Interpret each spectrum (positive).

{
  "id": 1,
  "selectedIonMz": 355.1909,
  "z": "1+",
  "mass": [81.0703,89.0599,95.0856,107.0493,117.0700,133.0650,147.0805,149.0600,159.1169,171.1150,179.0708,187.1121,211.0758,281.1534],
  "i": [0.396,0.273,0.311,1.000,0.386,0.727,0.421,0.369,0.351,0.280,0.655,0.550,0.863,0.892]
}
Tentative composition C22H27O4+. A better scan would help confirm this. Confidence 0.74. Retention 176 s.
Peak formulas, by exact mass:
81.0703 C6H9+
95.0856 C7H11+
107.0493 C7H7O+
117.0700 C9H9+
133.0650 C9H9O+
147.0805 C10H11O+
149.0600 C9H9O2+
159.1169 C12H15+ loss of C10H12O4
179.0708 C10H11O3+ loss of C12H16O
187.1121 C13H15O+ loss of C9H12O3
211.0758 C14H11O2+ loss of C8H16O2
281.1534 C19H21O2+ loss of C3H6O2

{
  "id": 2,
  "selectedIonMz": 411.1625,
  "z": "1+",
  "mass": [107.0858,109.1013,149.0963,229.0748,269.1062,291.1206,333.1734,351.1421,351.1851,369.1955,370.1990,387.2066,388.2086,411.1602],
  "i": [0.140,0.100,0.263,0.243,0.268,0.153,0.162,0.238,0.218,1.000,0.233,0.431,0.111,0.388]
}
Composition C18H28NaO9+; not identified further. A better scan would help confirm this. Much of the strong signal is not assigned to this ion. Retention 177 s.

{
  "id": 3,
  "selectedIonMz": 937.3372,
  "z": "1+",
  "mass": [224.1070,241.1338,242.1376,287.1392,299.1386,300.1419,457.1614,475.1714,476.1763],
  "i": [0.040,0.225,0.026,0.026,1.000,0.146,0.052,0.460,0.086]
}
Tentatively Bilirubin diglucuronide, C=CC1=C(C)C(=Cc2[nH]c(Cc3[nH]c(C=C4NC(=O)C(C)=C4C=C)c(C)c3CCC(=O)OC3OC(C(=O)O)C(O)C(O)C3O)c(CCC(=O)OC3OC(C(=O)O)C(O)C(O)C3O)c2C)NC1=O or a related isomer (C45H52N4O18, [M+H]+). Confidence 0.52. Retention 176 s.
Peak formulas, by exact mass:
224.1070 C15H14NO+
241.1338 C15H17N2O+
299.1386 C17H19N2O3+
Structure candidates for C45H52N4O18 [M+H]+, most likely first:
Bilirubin diglucuronide, C=CC1=C(C)C(=Cc2[nH]c(Cc3[nH]c(C=C4NC(=O)C(C)=C4C=C)c(C)c3CCC(=O)OC3OC(C(=O)O)C(O)C(O)C3O)c(CCC(=O)OC3OC(C(=O)O)C(O)C(O)C3O)c2C)NC1=O 0.30
C=CC1=C(C)C(OC(=O)C2OC(O)C(O)C(O)C2O)=NC1=Cc1[nH]c(Cc2[nH]c(C=C3N=C(OC(=O)C4OC(O)C(O)C(O)C4O)C(C=C)=C3C)c(C)c2CCC(=O)O)c(CCC(=O)O)c1C 0.04
something else 0.66

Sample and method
Source: Homo sapiens
Acquired on: Q Exactive
Extract: ethanol-water (9:1)
Material: feces
Method: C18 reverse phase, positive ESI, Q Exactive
Time: day 6
Repository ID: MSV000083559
